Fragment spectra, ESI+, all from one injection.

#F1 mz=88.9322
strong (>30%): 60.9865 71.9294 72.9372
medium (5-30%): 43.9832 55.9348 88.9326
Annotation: Reads as inorganic or metal-containing ion. (p = 0.80).

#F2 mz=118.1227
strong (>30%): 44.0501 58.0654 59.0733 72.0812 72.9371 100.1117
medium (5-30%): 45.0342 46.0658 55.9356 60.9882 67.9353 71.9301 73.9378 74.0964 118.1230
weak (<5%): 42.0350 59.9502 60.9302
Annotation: Losses from the precursor: H2O to 100.1117, C2H6O to 72.0812. [M+H]+ of C6H15NO, probably N,N-Diethylethanolamine, CCN(CC)CCO. (p = 0.84).
Structure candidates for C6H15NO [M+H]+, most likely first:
  N,N-Diethylethanolamine, CCN(CC)CCO 84%
  other 16%

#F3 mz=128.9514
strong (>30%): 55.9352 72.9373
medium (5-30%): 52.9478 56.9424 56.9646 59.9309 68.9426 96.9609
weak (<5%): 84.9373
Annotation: Reads as inorganic or metal-containing ion. (p = 0.80).

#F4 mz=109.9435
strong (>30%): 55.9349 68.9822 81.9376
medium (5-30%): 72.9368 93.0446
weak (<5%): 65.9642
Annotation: Reads as inorganic or metal-containing ion. (p = 0.80).

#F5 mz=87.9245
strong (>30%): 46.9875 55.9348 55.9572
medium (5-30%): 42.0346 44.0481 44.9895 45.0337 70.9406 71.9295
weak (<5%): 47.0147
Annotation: Reads as inorganic or metal-containing ion. (p = 0.80).

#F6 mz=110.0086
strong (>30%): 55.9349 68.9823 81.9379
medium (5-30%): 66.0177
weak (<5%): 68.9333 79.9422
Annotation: Reads as inorganic or metal-containing ion. (p = 0.80).

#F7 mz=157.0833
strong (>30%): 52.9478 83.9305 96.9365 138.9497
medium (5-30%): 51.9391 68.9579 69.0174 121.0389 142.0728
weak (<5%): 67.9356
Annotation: Reads as inorganic or metal-containing ion. (p = 0.80).

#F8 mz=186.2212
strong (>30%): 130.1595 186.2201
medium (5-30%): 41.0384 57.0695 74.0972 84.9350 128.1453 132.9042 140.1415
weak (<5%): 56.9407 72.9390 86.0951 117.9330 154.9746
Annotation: Losses from the precursor: C4H8 to 130.1595. Tentative composition C12H28N+. This spectrum alone may not be enough to confirm it. (p = 0.84).

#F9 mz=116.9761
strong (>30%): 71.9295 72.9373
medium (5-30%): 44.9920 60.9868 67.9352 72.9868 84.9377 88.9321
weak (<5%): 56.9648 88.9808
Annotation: Reads as inorganic or metal-containing ion. (p = 0.80).

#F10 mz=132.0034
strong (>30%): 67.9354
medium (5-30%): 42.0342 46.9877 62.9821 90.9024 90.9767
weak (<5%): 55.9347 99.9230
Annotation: Reads as inorganic or metal-containing ion. (p = 0.80).

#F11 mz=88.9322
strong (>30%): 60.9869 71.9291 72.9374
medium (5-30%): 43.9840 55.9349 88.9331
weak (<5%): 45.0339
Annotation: Reads as inorganic or metal-containing ion. (p = 0.80).

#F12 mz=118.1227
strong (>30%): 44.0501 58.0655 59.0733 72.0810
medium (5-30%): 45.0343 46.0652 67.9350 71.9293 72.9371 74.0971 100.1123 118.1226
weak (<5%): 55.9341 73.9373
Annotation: Losses from the precursor: H2O to 100.1123, C2H6O to 72.0810. [M+H]+ of C6H15NO, probably N,N-Diethylethanolamine, CCN(CC)CCO. (p = 0.79).
Structure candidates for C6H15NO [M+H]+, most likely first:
  N,N-Diethylethanolamine, CCN(CC)CCO 79%
  other 21%

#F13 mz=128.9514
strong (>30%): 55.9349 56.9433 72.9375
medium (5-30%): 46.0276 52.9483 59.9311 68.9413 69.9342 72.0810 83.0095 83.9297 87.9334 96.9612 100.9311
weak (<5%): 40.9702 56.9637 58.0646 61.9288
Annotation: Reads as inorganic or metal-containing ion. (p = 0.80).

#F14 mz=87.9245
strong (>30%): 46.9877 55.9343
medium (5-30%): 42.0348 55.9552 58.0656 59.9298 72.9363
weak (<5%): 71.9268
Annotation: Reads as inorganic or metal-containing ion. (p = 0.80).

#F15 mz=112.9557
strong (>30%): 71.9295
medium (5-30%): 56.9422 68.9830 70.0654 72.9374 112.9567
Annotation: Reads as inorganic or metal-containing ion. (p = 0.80).

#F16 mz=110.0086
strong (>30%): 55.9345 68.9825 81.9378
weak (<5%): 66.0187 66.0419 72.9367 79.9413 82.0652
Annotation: Reads as inorganic or metal-containing ion. (p = 0.80).

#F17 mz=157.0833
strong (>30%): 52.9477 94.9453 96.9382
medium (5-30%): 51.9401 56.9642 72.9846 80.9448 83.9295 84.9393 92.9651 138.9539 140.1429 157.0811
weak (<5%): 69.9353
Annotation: Reads as inorganic or metal-containing ion. (p = 0.80).

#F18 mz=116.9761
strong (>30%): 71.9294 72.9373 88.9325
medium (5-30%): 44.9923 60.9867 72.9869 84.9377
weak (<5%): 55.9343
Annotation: Reads as inorganic or metal-containing ion. (p = 0.80).

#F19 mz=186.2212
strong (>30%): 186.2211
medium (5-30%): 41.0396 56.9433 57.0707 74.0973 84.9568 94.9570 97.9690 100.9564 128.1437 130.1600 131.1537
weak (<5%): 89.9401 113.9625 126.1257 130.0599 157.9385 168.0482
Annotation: The ion is C12H28N+.

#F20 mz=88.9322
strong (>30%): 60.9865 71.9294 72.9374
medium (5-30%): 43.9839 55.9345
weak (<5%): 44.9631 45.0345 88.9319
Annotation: Reads as inorganic or metal-containing ion. (p = 0.80).

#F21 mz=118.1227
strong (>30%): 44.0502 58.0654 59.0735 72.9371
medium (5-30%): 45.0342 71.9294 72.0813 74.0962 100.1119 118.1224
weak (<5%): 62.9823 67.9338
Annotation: Losses from the precursor: H2O to 100.1119, C2H6O to 72.0813. [M+H]+ of C6H15NO; best candidate, uncertain: N,N-Diethylethanolamine, CCN(CC)CCO. This spectrum alone may not be enough to confirm it. (p = 0.55).
Structure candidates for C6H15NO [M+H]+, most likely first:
  N,N-Diethylethanolamine, CCN(CC)CCO 55%
  other 45%

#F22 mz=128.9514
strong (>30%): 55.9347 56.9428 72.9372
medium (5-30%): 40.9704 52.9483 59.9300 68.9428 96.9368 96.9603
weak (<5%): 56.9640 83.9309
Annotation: Reads as inorganic or metal-containing ion. (p = 0.80).

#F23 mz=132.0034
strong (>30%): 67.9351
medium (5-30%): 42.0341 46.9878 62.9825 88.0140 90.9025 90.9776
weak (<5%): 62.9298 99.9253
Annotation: Reads as inorganic or metal-containing ion. (p = 0.80).

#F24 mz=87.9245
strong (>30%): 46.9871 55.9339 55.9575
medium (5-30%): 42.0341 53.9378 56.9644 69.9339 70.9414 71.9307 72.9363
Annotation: Reads as inorganic or metal-containing ion. (p = 0.80).

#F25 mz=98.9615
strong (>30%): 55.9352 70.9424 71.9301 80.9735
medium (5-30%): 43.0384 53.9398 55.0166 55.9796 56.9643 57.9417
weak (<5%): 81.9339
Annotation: Reads as inorganic or metal-containing ion. (p = 0.80).

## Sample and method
Species: Homo sapiens
Acquired on: 6545 Q-TOF LC/MS
Title: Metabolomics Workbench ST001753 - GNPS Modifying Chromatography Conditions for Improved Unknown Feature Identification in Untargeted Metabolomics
